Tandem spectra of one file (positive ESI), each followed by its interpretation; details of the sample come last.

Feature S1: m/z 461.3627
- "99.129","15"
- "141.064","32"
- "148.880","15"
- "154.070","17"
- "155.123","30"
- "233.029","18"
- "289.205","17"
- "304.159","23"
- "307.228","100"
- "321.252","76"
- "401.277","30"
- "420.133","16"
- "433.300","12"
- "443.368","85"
Best ion formula, uncertain: C29H49O4+. Much of the strong signal is not assigned to this ion. Elutes at 43.0 min.

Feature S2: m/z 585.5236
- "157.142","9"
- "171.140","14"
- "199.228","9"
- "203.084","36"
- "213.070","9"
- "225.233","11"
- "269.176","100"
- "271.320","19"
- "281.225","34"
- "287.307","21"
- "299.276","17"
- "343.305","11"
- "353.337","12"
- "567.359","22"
Best ion formula, uncertain: C39H69O3+. A better scan would help confirm this. Elutes at 43.1 min.

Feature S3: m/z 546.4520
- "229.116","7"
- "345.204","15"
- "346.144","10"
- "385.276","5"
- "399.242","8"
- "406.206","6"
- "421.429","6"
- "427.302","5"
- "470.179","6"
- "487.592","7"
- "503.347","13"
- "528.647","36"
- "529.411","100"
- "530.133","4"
Best ion formula, uncertain: C34H60NO4+. Elutes at 43.2 min.

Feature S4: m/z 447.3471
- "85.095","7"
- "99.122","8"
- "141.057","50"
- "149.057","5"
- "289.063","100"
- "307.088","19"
Best ion formula, uncertain: C28H47O4+. A better scan would help confirm this. Much of the strong signal is not assigned to this ion. Elutes at 43.4 min.

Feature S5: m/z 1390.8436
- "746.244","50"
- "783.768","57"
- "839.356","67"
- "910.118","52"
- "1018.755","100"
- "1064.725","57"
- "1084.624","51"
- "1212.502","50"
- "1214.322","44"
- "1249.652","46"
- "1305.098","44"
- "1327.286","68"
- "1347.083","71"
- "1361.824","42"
Best ion formula, uncertain: C66H124N3O27+. Another ion of the same compound would help confirm this. Much of the strong signal is not assigned to this ion. Elutes at 43.4 min.

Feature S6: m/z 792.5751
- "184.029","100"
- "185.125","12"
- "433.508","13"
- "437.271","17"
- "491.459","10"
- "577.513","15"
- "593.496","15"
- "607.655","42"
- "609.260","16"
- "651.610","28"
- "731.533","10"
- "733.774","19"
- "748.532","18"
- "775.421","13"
Best ion formula, uncertain: C42H83NO10P+. Elutes at 43.5 min.

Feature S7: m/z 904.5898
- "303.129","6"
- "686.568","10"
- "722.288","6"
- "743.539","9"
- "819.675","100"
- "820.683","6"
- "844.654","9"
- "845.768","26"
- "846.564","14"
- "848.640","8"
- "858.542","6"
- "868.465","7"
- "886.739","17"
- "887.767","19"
Best ion formula, uncertain: C47H87NO13P+. A better scan would help confirm this. Much of the strong signal is not assigned to this ion. Elutes at 43.6 min.

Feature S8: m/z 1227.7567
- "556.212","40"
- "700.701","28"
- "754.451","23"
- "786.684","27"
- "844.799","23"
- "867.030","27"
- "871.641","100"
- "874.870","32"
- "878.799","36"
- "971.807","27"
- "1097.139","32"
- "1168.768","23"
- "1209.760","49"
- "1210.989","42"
Best ion formula, uncertain: C60H111N2O23+. Another ion of the same compound would help confirm this. Elutes at 43.6 min.

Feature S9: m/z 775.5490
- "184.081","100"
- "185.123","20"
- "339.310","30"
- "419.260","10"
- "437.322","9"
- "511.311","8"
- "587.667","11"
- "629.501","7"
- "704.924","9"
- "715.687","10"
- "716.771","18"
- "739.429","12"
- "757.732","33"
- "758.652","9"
Best ion formula, uncertain: C42H80O10P+. Another ion of the same compound would help confirm this. Much of the strong signal is not assigned to this ion. Elutes at 43.7 min.

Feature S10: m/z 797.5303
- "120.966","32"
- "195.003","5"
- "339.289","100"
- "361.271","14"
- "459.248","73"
Best ion formula, uncertain: C42H79NaO10P+. Elutes at 43.8 min.
Peak formulas, by exact mass: 195.003: C3H9NaO6P+ | 339.289: C21H39O3+ | 361.271: C21H38NaO3+ | 459.248: C21H41NaO7P+

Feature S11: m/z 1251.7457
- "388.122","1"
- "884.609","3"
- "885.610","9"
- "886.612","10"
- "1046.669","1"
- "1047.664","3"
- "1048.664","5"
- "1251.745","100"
Best ion formula, uncertain: C60H110N2NaO23+. The selected precursor is its M+2 isotope peak. Elutes at 43.8 min.

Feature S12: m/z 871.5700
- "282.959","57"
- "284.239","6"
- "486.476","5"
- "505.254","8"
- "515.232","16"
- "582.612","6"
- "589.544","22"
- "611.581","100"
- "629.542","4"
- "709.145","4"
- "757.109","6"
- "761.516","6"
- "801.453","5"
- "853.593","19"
Best ion formula, uncertain: C47H84O12P+. A better scan would help confirm this. Elutes at 43.9 min.

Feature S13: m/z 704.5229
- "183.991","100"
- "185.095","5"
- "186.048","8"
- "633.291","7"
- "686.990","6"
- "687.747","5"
Best ion formula, uncertain: C38H75NO8P+. A better scan would help confirm this. Elutes at 43.9 min.

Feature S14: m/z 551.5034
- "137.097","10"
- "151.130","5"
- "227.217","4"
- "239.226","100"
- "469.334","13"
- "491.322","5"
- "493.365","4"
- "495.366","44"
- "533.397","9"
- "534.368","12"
The ion is C35H67O4+. A better scan would help confirm this. Elutes at 43.9 min.

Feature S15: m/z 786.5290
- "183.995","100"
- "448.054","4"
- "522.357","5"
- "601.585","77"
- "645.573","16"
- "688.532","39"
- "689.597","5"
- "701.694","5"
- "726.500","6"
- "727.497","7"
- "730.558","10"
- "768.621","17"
Best ion formula, uncertain: C42H77NO10P+. Elutes at 44.0 min.

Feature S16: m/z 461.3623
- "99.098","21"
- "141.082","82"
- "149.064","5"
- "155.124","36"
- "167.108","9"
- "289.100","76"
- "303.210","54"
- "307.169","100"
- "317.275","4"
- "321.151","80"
Best ion formula, uncertain: C29H49O4+. Another ion of the same compound would help confirm this. Much of the strong signal is not assigned to this ion. Elutes at 44.0 min.

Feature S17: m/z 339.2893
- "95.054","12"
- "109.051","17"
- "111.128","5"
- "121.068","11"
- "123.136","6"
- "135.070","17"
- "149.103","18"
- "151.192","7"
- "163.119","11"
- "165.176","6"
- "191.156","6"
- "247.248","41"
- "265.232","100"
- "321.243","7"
The ion is C21H39O3+. A better scan would help confirm this. Much of the strong signal is not assigned to this ion. Elutes at 44.0 min.

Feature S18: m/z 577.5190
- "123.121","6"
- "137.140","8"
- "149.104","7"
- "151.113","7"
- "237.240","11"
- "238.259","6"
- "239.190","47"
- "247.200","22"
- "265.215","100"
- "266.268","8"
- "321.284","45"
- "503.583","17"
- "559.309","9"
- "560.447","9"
Best ion formula, uncertain: C37H69O4+. Elutes at 44.1 min.

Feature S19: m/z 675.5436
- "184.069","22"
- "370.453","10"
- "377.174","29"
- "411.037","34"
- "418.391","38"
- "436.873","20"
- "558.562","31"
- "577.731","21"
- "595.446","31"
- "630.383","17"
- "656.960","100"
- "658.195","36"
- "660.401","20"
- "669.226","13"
Best ion formula, uncertain: C37H76N2O6P+. Elutes at 44.2 min.

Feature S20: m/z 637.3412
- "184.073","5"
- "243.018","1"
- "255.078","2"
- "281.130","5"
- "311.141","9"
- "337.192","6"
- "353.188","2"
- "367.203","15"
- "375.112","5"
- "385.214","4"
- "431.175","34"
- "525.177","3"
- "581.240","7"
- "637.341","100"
Tentative formulas, best first: C34H55O7P2+ (score 0.29, explains 86%). Elutes at 44.3 min.

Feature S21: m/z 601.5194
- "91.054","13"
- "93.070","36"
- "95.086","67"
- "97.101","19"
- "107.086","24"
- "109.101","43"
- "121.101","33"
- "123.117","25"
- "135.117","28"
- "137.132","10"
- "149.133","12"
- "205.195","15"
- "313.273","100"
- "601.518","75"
Best ion formula, uncertain: C39H69O4+. Elutes at 44.4 min.
Peak formulas, by exact mass: 91.054: C7H7+ | 93.070: C7H9+ | 95.086: C7H11+ | 97.101: C7H13+ | 107.086: C8H11+ | 109.101: C8H13+ | 121.101: C9H13+ | 123.117: C9H15+ | 135.117: C10H15+ | 137.132: C10H17+ | 149.133: C11H17+ | 205.195: C15H25+ | 313.273: C19H37O3+ | 601.518: C39H69O4+ precursor

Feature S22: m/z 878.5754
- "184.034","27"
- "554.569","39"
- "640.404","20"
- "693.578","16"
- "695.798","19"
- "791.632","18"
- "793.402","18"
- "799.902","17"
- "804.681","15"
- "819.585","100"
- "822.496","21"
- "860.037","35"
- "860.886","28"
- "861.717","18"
Best ion formula, uncertain: C45H85NO13P+. A better scan would help confirm this. Elutes at 44.4 min.

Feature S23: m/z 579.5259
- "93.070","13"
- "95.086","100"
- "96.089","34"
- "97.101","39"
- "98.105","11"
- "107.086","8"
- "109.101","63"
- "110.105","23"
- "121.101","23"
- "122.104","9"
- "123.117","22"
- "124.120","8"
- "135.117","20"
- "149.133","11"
By mass alone: 149.133 C11H17+, 135.117 C10H15+, 123.117 C9H15+, 121.101 C9H13+, 109.101 C8H13+, 107.086 C8H11+, 97.101 C7H13+, 95.086 C7H11+, 93.070 C7H9+. Tentative formulas, best first: C39H67N2O+ (score 0.10, explains 68%). Elutes at 44.5 min.

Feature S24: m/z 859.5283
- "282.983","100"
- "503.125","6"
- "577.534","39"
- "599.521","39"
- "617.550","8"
Best ion formula, uncertain: C43H81NaO13P+. A better scan would help confirm this. Elutes at 44.5 min.
Peak formulas, by exact mass: 282.983: C5H9NaO10P+

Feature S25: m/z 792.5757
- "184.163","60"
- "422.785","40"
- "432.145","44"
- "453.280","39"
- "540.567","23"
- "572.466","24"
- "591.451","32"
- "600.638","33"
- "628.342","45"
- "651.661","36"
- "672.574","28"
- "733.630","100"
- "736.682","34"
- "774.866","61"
Best ion formula, uncertain: C42H83NO10P+. A better scan would help confirm this. Elutes at 44.7 min.

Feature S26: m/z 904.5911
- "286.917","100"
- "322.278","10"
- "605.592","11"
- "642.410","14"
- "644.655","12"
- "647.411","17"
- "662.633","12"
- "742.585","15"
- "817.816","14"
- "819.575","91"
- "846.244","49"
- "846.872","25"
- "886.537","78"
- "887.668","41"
Best ion formula, uncertain: C47H87NO13P+. Elutes at 44.7 min.

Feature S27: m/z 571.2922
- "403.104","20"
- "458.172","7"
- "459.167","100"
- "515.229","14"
Tentatively Belfosdil, CCCCOP(=O)(CC(CCOc1ccccc1)CP(=O)(OCCCC)OCCCC)OCCCC (C27H50O7P2, [M+Na]+). Class: Organic phosphonic acids and derivatives. Elutes at 44.7 min.
Peak formulas, by exact mass: 403.104: C15H26NaO7P2+ | 459.167: C19H34NaO7P2+ | 515.229: C23H42NaO7P2+ (loss of C4H8)
Structure candidates for C27H50O7P2 [M+Na]+, most likely first: Belfosdil, CCCCOP(=O)(CC(CCOc1ccccc1)CP(=O)(OCCCC)OCCCC)OCCCC 0.57 | not listed 0.43

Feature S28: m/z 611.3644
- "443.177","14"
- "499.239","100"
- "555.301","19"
Best ion formula, uncertain: C40H52O3P+. Class: Benzene and substituted derivatives. Elutes at 45.0 min.
Peak formulas, by exact mass: 443.177: C28H28O3P+ | 499.239: C32H36O3P+ | 555.301: C36H44O3P+ (loss of C4H8)
Structure candidates for C40H51O3P [M+H]+, most likely first: CC(C)(C)c1ccc(OP(Oc2ccc(-c3ccccc3)cc2)Oc2ccc(C(C)(C)C)cc2C(C)(C)C)c(C(C)(C)C)c1 (in silico) 0.10 | not listed 0.90

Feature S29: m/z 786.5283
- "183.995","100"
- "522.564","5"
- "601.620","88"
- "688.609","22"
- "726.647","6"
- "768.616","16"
Best ion formula, uncertain: C42H77NO10P+. Much of the strong signal is not assigned to this ion. Elutes at 45.0 min.

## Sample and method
Organism or sample type: Homo sapiens
MS platform: LTQ Orbitrap Velos
Treatment: mock infection
Strain: Calu-3
Material: cultured lung cells, lipid extract
Time: 48 h
Method: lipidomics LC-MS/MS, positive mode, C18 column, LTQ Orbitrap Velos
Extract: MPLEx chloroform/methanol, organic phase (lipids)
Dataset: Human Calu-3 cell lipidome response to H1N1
